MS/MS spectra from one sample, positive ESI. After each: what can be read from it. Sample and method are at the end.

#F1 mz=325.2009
209.1174=100.0 (C12H17O3+)
237.1122=94.7 (C13H17O4+ loss of C5H12O)
93.0700=34.9 (C7H9+)
121.1013=33.9 (C9H13+)
81.0701=29.1 (C6H9+)
95.0856=26.7 (C7H11+)
107.0857=25.0 (C8H11+)
133.1014=22.2 (C10H13+)
109.1012=21.7 (C8H13+)
145.1015=20.5 (C11H13+)
149.1327=20.3 (C11H17+)
269.1386=18.8 (C14H21O5+ loss of C4H8)
105.0699=16.9 (C8H9+)
79.0545=16.6 (C6H7+)
ID: Likely formula C18H28O5 ([M+H]+, ion C18H29O5+). Confidence 0.83. It comes off at 607 s.

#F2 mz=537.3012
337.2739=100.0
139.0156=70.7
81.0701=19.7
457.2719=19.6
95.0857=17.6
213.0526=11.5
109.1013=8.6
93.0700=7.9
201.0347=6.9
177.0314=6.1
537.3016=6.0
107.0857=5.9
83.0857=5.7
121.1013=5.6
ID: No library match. Candidate ion formulas, none certain: C26H50O7PS+ (score 0.08, explains 100%). Fragments with one fitting formula: 121.1013 C9H13+, 109.1013 C8H13+, 107.0857 C8H11+, 95.0857 C7H11+, 93.0700 C7H9+, 83.0857 C6H11+, 81.0701 C6H9+. It comes off at 602 s.

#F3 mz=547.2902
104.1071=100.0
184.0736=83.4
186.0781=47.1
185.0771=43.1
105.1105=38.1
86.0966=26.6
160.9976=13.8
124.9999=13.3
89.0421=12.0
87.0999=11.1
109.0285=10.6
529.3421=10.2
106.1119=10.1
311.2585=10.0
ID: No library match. No formula scored well. Fragments with one fitting formula: 109.0285 C6H5O2+, 104.1071 C5H14NO+, 86.0966 C5H12N+. Possible markers: 104.1071 (choline). It comes off at 600 s.

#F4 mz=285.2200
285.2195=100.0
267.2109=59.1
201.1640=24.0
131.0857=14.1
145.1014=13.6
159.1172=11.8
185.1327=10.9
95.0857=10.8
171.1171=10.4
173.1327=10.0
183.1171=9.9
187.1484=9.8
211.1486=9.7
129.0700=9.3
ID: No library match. No formula scored well. Fragments with one fitting formula: 173.1327 C13H17+, 171.1171 C13H15+, 159.1172 C12H15+, 145.1014 C11H13+, 131.0857 C10H11+, 129.0700 C10H9+, 95.0857 C7H11+. It comes off at 605 s.

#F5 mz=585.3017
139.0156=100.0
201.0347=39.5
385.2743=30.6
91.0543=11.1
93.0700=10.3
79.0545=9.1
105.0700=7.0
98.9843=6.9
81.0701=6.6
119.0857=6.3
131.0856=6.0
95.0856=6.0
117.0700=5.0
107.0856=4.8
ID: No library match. No formula scored well. Fragments with one fitting formula: 131.0856 C10H11+, 119.0857 C9H11+, 105.0700 C8H9+, 95.0856 C7H11+, 93.0700 C7H9+, 91.0543 C7H7+, 81.0701 C6H9+, 79.0545 C6H7+. It comes off at 598 s.

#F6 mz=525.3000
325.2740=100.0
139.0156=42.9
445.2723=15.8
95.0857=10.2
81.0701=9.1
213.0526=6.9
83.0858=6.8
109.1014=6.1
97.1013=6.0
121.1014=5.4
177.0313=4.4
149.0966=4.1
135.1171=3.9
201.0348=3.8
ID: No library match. No formula scored well. Fragments with one fitting formula: 121.1014 C9H13+, 109.1014 C8H13+, 97.1013 C7H13+, 95.0857 C7H11+, 83.0858 C6H11+, 81.0701 C6H9+. It comes off at 607 s.

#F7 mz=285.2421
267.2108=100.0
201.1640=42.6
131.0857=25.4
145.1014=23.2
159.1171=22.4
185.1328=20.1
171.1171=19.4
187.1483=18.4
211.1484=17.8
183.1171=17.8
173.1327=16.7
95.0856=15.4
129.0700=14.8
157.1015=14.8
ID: Ion formula probably C17H33O3+. This scan alone may not settle the call. It comes off at 605 s.

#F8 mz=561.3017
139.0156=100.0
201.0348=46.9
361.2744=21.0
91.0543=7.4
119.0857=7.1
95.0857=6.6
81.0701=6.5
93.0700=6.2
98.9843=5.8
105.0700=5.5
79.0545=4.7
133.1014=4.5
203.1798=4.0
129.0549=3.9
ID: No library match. No formula scored well. Fragments with one fitting formula: 119.0857 C9H11+, 105.0700 C8H9+, 95.0857 C7H11+, 93.0700 C7H9+, 91.0543 C7H7+, 81.0701 C6H9+. It comes off at 598 s.

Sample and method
Organism: Pseudo-nitzschia hasleana
Mass spectrometer: Q-Exactive
Extract: unfiltered
Material: culture dissolved organic matter
Title: Pseudonitzschia Metabolomes
